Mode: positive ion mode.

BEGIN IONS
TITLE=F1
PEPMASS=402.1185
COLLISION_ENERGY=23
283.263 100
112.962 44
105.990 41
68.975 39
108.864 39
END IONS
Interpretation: Best ion formula, uncertain: C20H20NO8+. This ion alone may not settle the call. RT = 237 s

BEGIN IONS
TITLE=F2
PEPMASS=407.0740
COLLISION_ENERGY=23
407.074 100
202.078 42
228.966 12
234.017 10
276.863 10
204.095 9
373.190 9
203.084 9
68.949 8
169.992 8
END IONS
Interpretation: Best ion formula, uncertain: C20H16NaO8+. This ion alone may not settle the call. RT = 234 s

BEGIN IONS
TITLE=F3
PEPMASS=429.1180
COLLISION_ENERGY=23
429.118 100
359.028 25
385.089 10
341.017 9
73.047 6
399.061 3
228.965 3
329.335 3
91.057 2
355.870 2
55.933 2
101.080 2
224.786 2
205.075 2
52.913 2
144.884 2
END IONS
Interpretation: Likely siloxane background ion. RT = 246 s

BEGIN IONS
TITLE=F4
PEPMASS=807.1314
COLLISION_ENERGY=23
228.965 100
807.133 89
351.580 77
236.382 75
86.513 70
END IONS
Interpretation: Best ion formula, uncertain: C40H32KO16+. This ion alone may not settle the call. Some main peaks are unassigned, so the spectrum may be mixed. RT = 252 s

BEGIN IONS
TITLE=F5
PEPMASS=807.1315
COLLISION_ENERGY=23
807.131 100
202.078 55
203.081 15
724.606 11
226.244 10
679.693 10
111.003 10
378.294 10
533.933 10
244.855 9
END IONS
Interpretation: Best ion formula, uncertain: C40H32KO16+. This ion alone may not settle the call. RT = 187 s

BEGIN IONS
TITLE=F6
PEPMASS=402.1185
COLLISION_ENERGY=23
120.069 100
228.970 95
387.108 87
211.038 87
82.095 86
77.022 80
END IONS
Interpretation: Best ion formula, uncertain: C20H20NO8+. This ion alone may not settle the call. Some main peaks are unassigned, so the spectrum may be mixed. RT = 184 s

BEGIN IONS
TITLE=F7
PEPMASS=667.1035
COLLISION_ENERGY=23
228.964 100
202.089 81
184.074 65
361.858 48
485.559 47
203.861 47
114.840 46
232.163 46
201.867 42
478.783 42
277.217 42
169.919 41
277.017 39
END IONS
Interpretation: Likely inorganic or metal-containing ion. RT = 208 s

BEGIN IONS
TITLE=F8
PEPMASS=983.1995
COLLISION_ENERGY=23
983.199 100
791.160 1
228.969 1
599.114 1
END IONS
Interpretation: [M+Na]+ of C50H40O20, probably O=C1OCCOC(=O)c2ccc(cc2)C(=O)OCCOC(=O)c2ccc(cc2)C(=O)OCCOC(=O)c2ccc(cc2)C(=O)OCCOC(=O)c2ccc(cc2)C(=O)OCCOC(=O)c2ccc1cc2. This ion alone may not settle the call. RT = 193 s

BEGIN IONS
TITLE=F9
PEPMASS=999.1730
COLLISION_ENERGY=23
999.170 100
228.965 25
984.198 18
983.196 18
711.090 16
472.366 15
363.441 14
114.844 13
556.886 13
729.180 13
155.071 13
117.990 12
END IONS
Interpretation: Composition C50H40KO20+; not identified further. This ion alone may not settle the call. RT = 259 s

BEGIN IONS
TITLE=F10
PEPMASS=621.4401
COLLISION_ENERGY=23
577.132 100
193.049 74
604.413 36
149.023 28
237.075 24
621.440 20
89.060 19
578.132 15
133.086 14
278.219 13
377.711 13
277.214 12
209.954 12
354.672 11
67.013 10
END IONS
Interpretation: Best ion formula, uncertain: C32H62NO10+. What was isolated is the M+1 isotope of that ion. The spectrum may be mixed. RT = 205 s

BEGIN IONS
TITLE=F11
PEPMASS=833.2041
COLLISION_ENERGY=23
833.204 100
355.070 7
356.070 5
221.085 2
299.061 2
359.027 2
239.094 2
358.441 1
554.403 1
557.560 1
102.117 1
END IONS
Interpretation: Likely siloxane background ion. RT = 257 s

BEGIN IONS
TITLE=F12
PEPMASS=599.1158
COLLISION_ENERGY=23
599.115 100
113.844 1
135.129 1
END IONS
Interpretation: Best ion formula, uncertain: C30H24NaO12+. This scan alone may not settle the call. RT = 219 s

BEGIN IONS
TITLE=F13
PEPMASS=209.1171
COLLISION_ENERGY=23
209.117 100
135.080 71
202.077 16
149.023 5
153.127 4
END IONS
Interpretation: C12H17O3+; most likely C12H16O3 as [M+H]+. No structure assigned. This scan alone may not settle the call. The spectrum may be mixed. RT = 187 s.
Assigned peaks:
- m/z 135.080 C9H11O+
- m/z 153.127 C10H17O+
- m/z 209.117 C12H17O3+ precursor

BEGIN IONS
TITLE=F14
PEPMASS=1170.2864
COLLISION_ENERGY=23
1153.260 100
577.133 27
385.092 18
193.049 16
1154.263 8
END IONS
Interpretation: Tentatively O=C1OCCOC(=O)c2ccc(cc2)C(=O)OCCOC(=O)c2ccc(cc2)C(=O)OCCOC(=O)c2ccc(cc2)C(=O)OCCOC(=O)c2ccc(cc2)C(=O)OCCOC(=O)c2ccc(cc2)C(=O)OCCOC(=O)c2ccc1cc2 (C60H48O24, [M+NH4]+). RT = 254 s.
Possible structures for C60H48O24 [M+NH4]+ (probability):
- O=C1OCCOC(=O)c2ccc(cc2)C(=O)OCCOC(=O)c2ccc(cc2)C(=O)OCCOC(=O)c2ccc(cc2)C(=O)OCCOC(=O)c2ccc(cc2)C(=O)OCCOC(=O)c2ccc(cc2)C(=O)OCCOC(=O)c2ccc1cc2 0.67
- other 0.33
Assigned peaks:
- m/z 193.049 C10H9O4+
- m/z 385.092 C20H17O8+
- m/z 1153.260 C60H49O24+

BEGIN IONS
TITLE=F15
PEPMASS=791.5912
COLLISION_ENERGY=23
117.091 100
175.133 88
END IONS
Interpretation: Tentatively CC(O)COC(C)COC(C)COC(C)COC(C)COC(C)COC(C)COC(C)COC(C)COC(C)COC(C)COC(C)COC(C)CO (C39H80O14, [M+NH4]+). What was isolated is the M+1 isotope of that ion. The spectrum may be mixed. RT = 176 s

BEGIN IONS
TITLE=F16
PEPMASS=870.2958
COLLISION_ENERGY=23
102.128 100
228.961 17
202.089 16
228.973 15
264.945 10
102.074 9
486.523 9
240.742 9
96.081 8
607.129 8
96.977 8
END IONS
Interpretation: No formula scored well. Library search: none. RT = 221 s

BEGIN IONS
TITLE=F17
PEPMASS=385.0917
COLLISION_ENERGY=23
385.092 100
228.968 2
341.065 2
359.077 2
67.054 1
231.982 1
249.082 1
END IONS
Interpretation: Best ion formula, uncertain: C20H17O8+. This scan alone may not settle the call. RT = 242 s.
Assigned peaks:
- m/z 67.054 C5H7+
- m/z 341.065 C18H13O7+
- m/z 359.077 C18H15O8+
- m/z 385.092 C20H17O8+ precursor

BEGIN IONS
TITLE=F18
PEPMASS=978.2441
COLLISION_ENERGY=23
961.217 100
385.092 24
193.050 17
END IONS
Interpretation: [M+NH4]+ of C50H40O20, probably O=C1OCCOC(=O)c2ccc(cc2)C(=O)OCCOC(=O)c2ccc(cc2)C(=O)OCCOC(=O)c2ccc(cc2)C(=O)OCCOC(=O)c2ccc(cc2)C(=O)OCCOC(=O)c2ccc1cc2. RT = 202 s.
Possible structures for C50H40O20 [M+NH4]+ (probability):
- O=C1OCCOC(=O)c2ccc(cc2)C(=O)OCCOC(=O)c2ccc(cc2)C(=O)OCCOC(=O)c2ccc(cc2)C(=O)OCCOC(=O)c2ccc(cc2)C(=O)OCCOC(=O)c2ccc1cc2 0.80
- other 0.20
Assigned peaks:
- m/z 193.050 C10H9O4+
- m/z 385.092 C20H17O8+
- m/z 961.217 C50H41O20+

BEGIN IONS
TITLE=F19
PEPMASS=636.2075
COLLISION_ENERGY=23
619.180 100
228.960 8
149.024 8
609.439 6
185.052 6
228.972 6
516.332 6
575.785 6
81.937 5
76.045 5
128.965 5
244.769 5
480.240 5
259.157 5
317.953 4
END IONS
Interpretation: Candidate ion formulas, none certain: C30H34F3N3O7P+, score 0.11. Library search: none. RT = 200 s

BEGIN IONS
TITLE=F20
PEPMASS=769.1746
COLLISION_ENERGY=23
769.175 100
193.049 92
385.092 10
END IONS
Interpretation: Best ion formula, uncertain: C40H33O16+. This ion alone may not settle the call. RT = 188 s.
Assigned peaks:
- m/z 193.049 C10H9O4+
- m/z 385.092 C20H17O8+
- m/z 769.175 C40H33O16+ precursor

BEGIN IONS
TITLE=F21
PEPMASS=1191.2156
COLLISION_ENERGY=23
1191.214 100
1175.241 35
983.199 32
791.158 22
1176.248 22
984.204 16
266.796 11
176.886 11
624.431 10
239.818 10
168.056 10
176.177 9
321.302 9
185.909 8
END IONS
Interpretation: Best ion formula, uncertain: C60H48KO24+. This ion alone may not settle the call. RT = 253 s

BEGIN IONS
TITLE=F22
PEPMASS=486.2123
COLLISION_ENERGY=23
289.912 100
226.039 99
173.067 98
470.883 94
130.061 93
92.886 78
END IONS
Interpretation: Best ion formula, uncertain: C26H32NO8+. This ion alone may not settle the call. Some main peaks are unassigned, so the spectrum may be mixed. RT = 182 s

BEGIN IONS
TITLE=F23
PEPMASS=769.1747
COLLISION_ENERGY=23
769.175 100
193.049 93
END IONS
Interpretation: Best ion formula, uncertain: C40H33O16+. This ion alone may not settle the call. RT = 244 s.
Assigned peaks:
- m/z 193.049 C10H9O4+
- m/z 769.175 C40H33O16+ precursor

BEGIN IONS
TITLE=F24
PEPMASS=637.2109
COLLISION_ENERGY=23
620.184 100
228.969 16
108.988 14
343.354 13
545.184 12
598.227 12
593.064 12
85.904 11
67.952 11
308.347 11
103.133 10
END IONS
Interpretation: Mass differences fit NH3 to 620.184. Candidate ion formulas, none certain: C29H34N4NaO11+, score 0.88. Top candidate: [M+Na]+ of C29H34N4O11. Under C29H34N4NaO11+: fragment formulas: 620.184 C29H31N3NaO11+, 545.184 C23H30N4NaO10+. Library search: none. RT = 189 s

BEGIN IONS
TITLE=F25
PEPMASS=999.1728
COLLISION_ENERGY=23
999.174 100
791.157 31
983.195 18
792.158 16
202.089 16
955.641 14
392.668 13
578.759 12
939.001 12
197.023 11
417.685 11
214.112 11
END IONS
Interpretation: Composition C50H40KO20+; not identified further. This ion alone may not settle the call. RT = 224 s

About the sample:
Organism: Homo sapiens
Acquired on: Thermo Orbitrap Exploris 240
Study design: Human fibroblasts were infected with HCMV or mock-infected and fed a deuterium-labeled LPC(17:0) tracer or ethanol vehicle. Lipids were extracted at 24, 48 and 72 hours post infection to measure PC synthesis via the Lands cycle.
Preparation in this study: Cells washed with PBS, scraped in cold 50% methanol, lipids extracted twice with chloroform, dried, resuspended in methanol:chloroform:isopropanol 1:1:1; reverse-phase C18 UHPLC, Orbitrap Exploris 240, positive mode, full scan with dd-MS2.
Treatment: mock infection
Material: cultured fibroblast cells
Time: 72 hours post infection
Strain: HFF-hTERT fibroblasts
Project: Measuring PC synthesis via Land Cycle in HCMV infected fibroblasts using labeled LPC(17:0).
